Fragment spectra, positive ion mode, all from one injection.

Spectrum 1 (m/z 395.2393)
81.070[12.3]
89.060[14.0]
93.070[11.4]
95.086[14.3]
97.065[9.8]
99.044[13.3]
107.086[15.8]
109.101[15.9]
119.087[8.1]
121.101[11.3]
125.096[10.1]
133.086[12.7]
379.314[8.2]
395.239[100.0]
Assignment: Likely formula C20H36O6 ([M+Na]+, ion C20H36NaO6+). tR 5.2 min.
Fragment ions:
  81.070 C6H9+
  89.060 C4H9O2+
  93.070 C7H9+
  95.086 C7H11+
  97.065 C6H9O+
  99.044 C5H7O2+
  107.086 C8H11+
  109.101 C8H13+
  133.086 C6H13O3+
  395.239 C20H36NaO6+ (precursor)

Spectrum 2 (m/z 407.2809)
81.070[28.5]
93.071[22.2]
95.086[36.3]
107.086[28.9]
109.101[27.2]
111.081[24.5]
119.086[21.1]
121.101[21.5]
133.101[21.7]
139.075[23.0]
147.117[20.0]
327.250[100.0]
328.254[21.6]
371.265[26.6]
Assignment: Likely formula C24H38O5 ([M+H]+, ion C24H39O5+). tR 5.2 min.
Fragment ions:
  81.070 C6H9+
  95.086 C7H11+
  107.086 C8H11+
  109.101 C8H13+
  111.081 C7H11O+
  119.086 C9H11+
  133.101 C10H13+
  139.075 C8H11O2+
  147.117 C11H15+

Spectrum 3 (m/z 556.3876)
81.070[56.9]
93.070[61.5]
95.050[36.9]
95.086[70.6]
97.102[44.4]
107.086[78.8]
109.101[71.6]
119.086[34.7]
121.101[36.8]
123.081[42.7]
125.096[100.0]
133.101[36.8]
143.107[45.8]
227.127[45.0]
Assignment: Small ions: 143.107 C8H15O2+, 133.101 C10H13+, 119.086 C9H11+, 109.101 C8H13+, 107.086 C8H11+, 97.102 C7H13+, 95.086 C7H11+, 95.050 C6H7O+, 93.070 C7H9+, 81.070 C6H9+. tR 5.2 min.

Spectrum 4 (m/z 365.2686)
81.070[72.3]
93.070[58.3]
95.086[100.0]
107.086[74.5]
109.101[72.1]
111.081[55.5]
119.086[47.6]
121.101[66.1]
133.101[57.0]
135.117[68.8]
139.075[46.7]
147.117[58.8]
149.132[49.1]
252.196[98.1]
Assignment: Likely formula C22H36O4 ([M+H]+, ion C22H37O4+). tR 5.2 min.
Fragment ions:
  81.070 C6H9+
  93.070 C7H9+
  95.086 C7H11+
  107.086 C8H11+
  109.101 C8H13+
  111.081 C7H11O+
  119.086 C9H11+
  133.101 C10H13+
  135.117 C10H15+
  139.075 C8H11O2+
  147.117 C11H15+
  149.132 C11H17+

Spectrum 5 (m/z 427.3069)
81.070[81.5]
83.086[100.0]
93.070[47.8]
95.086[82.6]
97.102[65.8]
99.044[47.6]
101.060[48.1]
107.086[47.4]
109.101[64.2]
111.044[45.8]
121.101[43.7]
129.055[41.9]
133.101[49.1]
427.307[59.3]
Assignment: Best ion formula, uncertain: C24H43O6+. tR 5.2 min.
Candidates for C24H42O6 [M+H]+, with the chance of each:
  0.10 12-(5-carboxypentanoyloxy)octadec-9-enoic acid, CCCCCCC(CC=CCCCCCCCC(=O)O)OC(=O)CCCCC(=O)O
  0.90 something else
Fragment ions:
  81.070 C6H9+
  83.086 C6H11+
  93.070 C7H9+
  95.086 C7H11+
  97.102 C7H13+
  99.044 C5H7O2+
  101.060 C5H9O2+
  107.086 C8H11+
  109.101 C8H13+
  111.044 C6H7O2+
  129.055 C6H9O3+
  133.101 C10H13+
  427.307 C24H43O6+ (precursor)

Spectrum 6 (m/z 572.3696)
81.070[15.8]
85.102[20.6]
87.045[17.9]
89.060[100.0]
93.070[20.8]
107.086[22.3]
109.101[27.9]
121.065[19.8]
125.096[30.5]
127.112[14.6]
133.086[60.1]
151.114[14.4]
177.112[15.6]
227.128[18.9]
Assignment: Ranked ion formulas (unconfirmed): C30H55NO7P+ (score 0.27, explains 92%). Small ions: 133.086 C6H13O3+, 127.112 C8H15O+, 121.065 C8H9O+, 109.101 C8H13+, 107.086 C8H11+, 93.070 C7H9+, 89.060 C4H9O2+, 87.045 C4H7O2+, 85.102 C6H13+, 81.070 C6H9+. Possible markers: 133.086 (polyethylene glycol unit), 89.060 (polyethylene glycol unit). tR 5.2 min.

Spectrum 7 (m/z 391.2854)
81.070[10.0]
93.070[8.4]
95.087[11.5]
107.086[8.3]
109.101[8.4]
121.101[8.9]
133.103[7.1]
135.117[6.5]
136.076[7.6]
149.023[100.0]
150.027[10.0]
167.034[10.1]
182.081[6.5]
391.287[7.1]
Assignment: Best ion formula, uncertain: C24H39O4+. This scan alone may not settle the call. tR 5.4 min.
Fragment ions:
  81.070 C6H9+
  93.070 C7H9+
  107.086 C8H11+
  109.101 C8H13+
  135.117 C10H15+
  149.023 C8H5O3+
  167.034 C8H7O4+
  391.287 C24H39O4+ (precursor)

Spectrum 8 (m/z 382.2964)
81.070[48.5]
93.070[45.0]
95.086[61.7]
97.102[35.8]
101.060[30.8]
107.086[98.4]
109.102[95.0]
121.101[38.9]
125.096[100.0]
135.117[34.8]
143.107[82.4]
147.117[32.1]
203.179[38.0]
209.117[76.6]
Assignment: Best ion formula, uncertain: C22H40NO4+. tR 5.4 min.
Fragment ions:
  81.070 C6H9+
  93.070 C7H9+
  95.086 C7H11+
  97.102 C7H13+
  101.060 C5H9O2+
  107.086 C8H11+
  109.102 C8H13+
  135.117 C10H15+
  143.107 C8H15O2+
  147.117 C11H15+
  203.179 C15H23+
  209.117 C12H17O3+

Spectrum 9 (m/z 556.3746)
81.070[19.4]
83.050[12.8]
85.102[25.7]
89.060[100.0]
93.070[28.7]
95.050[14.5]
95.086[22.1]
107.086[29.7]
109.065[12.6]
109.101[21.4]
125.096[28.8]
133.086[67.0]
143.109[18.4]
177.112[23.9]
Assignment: Small ions: 133.086 C6H13O3+, 109.101 C8H13+, 109.065 C7H9O+, 107.086 C8H11+, 95.086 C7H11+, 95.050 C6H7O+, 93.070 C7H9+, 89.060 C4H9O2+, 85.102 C6H13+, 83.050 C5H7O+, 81.070 C6H9+. Possible markers: 133.086 (polyethylene glycol unit), 89.060 (polyethylene glycol unit). tR 5.4 min.

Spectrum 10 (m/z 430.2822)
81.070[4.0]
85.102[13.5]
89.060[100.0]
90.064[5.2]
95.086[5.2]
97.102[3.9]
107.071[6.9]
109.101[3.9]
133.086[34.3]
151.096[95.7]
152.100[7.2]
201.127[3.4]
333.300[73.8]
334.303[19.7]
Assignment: [M+NH4]+ of C19H40O7S; probably 2-[2-(2-tridecoxyethoxy)ethoxy]ethyl hydrogen sulfate, CCCCCCCCCCCCCOCCOCCOCCOS(=O)(=O)O or a near isomer. Class: Organic sulfuric acids and derivatives. tR 5.6 min.
Candidates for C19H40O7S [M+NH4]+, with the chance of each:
  0.71 2-[2-(2-tridecoxyethoxy)ethoxy]ethyl hydrogen sulfate, CCCCCCCCCCCCCOCCOCCOCCOS(=O)(=O)O
  0.29 something else
Fragment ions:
  81.070 C6H9+
  85.102 C6H13+
  89.060 C4H9O2+
  95.086 C7H11+
  107.071 C4H11O3+
  133.086 C6H13O3+
  151.096 C6H15O4+
  333.300 C19H41O4+ loss of H3NO3S

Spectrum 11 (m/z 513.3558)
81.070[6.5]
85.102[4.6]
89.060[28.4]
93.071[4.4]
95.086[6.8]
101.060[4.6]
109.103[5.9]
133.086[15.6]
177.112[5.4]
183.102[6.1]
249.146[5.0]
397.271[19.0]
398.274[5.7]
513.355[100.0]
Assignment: Small ions: 133.086 C6H13O3+, 101.060 C5H9O2+, 95.086 C7H11+, 89.060 C4H9O2+, 85.102 C6H13+, 81.070 C6H9+. Possible markers: 133.086 (polyethylene glycol unit), 89.060 (polyethylene glycol unit). tR 5.7 min.

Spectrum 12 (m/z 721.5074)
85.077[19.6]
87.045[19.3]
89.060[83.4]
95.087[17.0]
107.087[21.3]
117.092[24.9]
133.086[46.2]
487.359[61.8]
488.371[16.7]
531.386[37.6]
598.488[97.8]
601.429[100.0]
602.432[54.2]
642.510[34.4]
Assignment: Best ion formula, uncertain: C36H74NaO12+. Another ion of the same compound would help confirm this. tR 5.8 min.

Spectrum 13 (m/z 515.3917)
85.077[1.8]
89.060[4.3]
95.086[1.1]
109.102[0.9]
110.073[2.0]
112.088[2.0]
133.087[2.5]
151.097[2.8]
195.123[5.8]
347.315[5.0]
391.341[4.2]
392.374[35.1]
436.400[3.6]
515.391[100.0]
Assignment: Ion formula C27H56NaO7+; adduct and structure open. Another ion of the same compound would help confirm this. tR 5.9 min.

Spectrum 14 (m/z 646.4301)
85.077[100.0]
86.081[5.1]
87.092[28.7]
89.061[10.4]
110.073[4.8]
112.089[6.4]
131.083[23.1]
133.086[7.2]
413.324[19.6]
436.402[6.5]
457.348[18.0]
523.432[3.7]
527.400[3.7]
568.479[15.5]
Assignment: Small ions: 133.086 C6H13O3+, 87.092 C4H11N2+, 85.077 C4H9N2+. tR 6.0 min.

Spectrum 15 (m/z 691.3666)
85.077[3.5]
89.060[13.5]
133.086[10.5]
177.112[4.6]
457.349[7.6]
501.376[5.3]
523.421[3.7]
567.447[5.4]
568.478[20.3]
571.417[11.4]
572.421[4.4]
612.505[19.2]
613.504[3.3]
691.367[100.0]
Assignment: Small ions: 133.086 C6H13O3+, 89.060 C4H9O2+, 85.077 C4H9N2+. Possible markers: 133.086 (polyethylene glycol unit), 89.060 (polyethylene glycol unit). tR 6.1 min.

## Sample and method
Species named by the depositors: Bike
Instrument: Q Exactive
Study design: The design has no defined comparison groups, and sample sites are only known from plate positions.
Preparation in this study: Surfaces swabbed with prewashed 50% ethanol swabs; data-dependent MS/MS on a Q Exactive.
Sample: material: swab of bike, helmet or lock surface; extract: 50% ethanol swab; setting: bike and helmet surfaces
Dataset: Wide MS Course Human Habitat Group 1
